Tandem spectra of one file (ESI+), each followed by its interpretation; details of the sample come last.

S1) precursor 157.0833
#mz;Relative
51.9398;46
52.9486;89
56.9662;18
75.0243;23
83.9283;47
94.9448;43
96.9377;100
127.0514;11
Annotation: Likely inorganic or metal-containing ion.

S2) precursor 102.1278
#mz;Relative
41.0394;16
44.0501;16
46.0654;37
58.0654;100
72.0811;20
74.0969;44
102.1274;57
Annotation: Likely Triethylamine, CCN(CC)CC (C6H15N, [M+H]+). Class: Organonitrogen compounds.
Peak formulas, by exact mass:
  41.0394: C3H5+ loss of C3H11N
  44.0501: C2H6N+ loss of C4H10
  46.0654: C2H8N+ loss of C4H8
  58.0654: C3H8N+ loss of C3H8
  72.0811: C4H10N+ loss of C2H6
  74.0969: C4H12N+ loss of C2H4
  102.1274: C6H16N+ precursor
Ranked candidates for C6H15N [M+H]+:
  Triethylamine, CCN(CC)CC: 80%
  something else: 20%

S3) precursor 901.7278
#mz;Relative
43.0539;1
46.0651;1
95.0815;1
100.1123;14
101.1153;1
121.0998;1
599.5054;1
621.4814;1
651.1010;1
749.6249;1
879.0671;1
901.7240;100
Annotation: Tentative composition C57H98NaO6+.

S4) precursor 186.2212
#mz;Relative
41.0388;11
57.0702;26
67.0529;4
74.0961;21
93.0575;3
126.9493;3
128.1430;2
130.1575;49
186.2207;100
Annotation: Composition C12H28N+; not identified further. Class: Organonitrogen compounds.
Peak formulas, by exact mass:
  41.0388: C3H5+ loss of C9H23N
  57.0702: C4H9+ loss of C8H19N
  74.0961: C4H12N+ loss of C8H16
  186.2207: C12H28N+ precursor

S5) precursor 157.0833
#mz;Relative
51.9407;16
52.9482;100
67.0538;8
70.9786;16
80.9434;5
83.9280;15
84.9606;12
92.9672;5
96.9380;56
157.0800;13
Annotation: Likely inorganic or metal-containing ion.

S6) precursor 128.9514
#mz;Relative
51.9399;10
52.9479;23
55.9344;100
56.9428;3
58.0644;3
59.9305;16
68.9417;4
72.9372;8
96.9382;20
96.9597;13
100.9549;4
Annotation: Likely inorganic or metal-containing ion.

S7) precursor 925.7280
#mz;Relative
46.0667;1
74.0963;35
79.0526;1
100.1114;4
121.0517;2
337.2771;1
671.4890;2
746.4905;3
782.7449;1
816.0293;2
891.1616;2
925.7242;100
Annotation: By mass alone: 100.1114 C6H14N+, 74.0963 C4H12N+.

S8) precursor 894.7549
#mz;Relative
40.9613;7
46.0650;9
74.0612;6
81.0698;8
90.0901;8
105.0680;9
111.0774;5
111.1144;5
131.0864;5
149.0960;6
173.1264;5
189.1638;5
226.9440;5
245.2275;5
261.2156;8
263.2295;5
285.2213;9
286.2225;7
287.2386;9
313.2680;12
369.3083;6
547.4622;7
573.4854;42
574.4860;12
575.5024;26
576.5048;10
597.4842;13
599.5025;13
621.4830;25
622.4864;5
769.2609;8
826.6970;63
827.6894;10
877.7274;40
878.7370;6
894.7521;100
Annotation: Composition C57H100NO6+; not identified further. Class: Glycerolipids.
Peak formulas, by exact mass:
  81.0698: C6H9+
  149.0960: C10H13O+
  189.1638: C14H21+
  285.2213: C20H29O+
  573.4854: C37H65O4+
  575.5024: C37H67O4+
  597.4842: C39H65O4+
  599.5025: C39H67O4+
  827.6894: C56H91O4+ loss of CH9NO2
  877.7274: C57H97O6+ loss of NH3
  894.7521: C57H100NO6+ precursor

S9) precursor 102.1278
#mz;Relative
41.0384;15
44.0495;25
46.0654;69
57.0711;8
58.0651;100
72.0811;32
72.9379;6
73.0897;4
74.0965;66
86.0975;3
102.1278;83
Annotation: Likely Triethylamine, CCN(CC)CC (C6H15N, [M+H]+). Class: Organonitrogen compounds.
Peak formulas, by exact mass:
  41.0384: C3H5+ loss of C3H11N
  44.0495: C2H6N+ loss of C4H10
  46.0654: C2H8N+ loss of C4H8
  58.0651: C3H8N+ loss of C3H8
  72.0811: C4H10N+ loss of C2H6
  74.0965: C4H12N+ loss of C2H4
  102.1278: C6H16N+ precursor
Ranked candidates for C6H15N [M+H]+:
  Triethylamine, CCN(CC)CC: 80%
  something else: 20%

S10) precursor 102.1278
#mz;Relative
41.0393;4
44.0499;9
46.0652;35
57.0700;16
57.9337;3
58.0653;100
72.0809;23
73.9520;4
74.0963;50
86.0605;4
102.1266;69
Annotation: Likely Triethylamine, CCN(CC)CC (C6H15N, [M+H]+). Class: Organonitrogen compounds.
Peak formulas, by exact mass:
  41.0393: C3H5+ loss of C3H11N
  44.0499: C2H6N+ loss of C4H10
  46.0652: C2H8N+ loss of C4H8
  57.0700: C4H9+ loss of C2H7N
  58.0653: C3H8N+ loss of C3H8
  72.0809: C4H10N+ loss of C2H6
  74.0963: C4H12N+ loss of C2H4
  102.1266: C6H16N+ precursor
Ranked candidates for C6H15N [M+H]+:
  Triethylamine, CCN(CC)CC: 80%
  something else: 20%

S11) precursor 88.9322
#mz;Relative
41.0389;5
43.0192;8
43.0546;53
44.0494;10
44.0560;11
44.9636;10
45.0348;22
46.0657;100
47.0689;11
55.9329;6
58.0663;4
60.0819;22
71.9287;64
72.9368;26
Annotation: Probably not a sample metabolite as such: iron adduct ion, FeHO2+.

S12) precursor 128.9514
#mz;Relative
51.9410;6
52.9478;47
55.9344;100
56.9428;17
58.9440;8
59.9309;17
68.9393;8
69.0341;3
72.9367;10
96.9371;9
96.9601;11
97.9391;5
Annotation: Likely inorganic or metal-containing ion.

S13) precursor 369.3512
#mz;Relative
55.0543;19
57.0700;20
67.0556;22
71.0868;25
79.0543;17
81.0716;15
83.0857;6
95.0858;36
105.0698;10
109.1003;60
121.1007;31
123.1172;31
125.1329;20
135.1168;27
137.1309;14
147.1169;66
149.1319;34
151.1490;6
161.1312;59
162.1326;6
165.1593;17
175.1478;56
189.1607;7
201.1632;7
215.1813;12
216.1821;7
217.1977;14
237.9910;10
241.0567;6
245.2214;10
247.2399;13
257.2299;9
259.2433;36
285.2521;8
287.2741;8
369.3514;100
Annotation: [M+H-2H2O]+ of C27H48O2; a weak lead is 5-beta-cholestan-3-beta,6-beta-diol, CC(C)CCCC(C)C1CCC2C3CC(O)C4CC(O)CCC4(C)C3CCC12C or something close to it. Class: Steroids and steroid derivatives.
Peak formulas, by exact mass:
  55.0543: C4H7+
  57.0700: C4H9+
  79.0543: C6H7+
  83.0857: C6H11+
  95.0858: C7H11+
  105.0698: C8H9+
  109.1003: C8H13+
  121.1007: C9H13+
  123.1172: C9H15+
  125.1329: C9H17+
  135.1168: C10H15+
  147.1169: C11H15+
  149.1319: C11H17+
  161.1312: C12H17+
  175.1478: C13H19+ loss of C14H26
  201.1632: C15H21+ loss of C12H24
  369.3514: C27H45+ precursor

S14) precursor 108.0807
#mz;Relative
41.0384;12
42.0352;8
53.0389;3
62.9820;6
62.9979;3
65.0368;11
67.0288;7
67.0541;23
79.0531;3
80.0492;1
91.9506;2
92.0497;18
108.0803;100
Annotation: Tentative composition C7H10N+. The call may need more than this one scan.
Peak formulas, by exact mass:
  41.0384: C3H5+ loss of C4H5N
  53.0389: C4H5+ loss of C3H5N
  67.0541: C5H7+ loss of C2H3N
  79.0531: C6H7+ loss of CH3N
  80.0492: C5H6N+ loss of C2H4
  92.0497: C6H6N+ loss of CH4
  108.0803: C7H10N+ precursor

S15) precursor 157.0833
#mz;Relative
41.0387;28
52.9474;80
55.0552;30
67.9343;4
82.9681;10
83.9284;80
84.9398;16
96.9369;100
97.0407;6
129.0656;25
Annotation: By mass alone: 129.0656 C5H9N2O2+.

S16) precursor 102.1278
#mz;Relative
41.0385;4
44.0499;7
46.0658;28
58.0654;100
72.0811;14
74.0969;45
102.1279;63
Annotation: Likely Triethylamine, CCN(CC)CC (C6H15N, [M+H]+). Class: Organonitrogen compounds.
Peak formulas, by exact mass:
  44.0499: C2H6N+ loss of C4H10
  46.0658: C2H8N+ loss of C4H8
  58.0654: C3H8N+ loss of C3H8
  72.0811: C4H10N+ loss of C2H6
  74.0969: C4H12N+ loss of C2H4
  102.1279: C6H16N+ precursor
Ranked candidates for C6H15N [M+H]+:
  Triethylamine, CCN(CC)CC: 80%
  something else: 20%

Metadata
Sample origin: Homo sapiens
MS platform: 6545 Q-TOF LC/MS
Data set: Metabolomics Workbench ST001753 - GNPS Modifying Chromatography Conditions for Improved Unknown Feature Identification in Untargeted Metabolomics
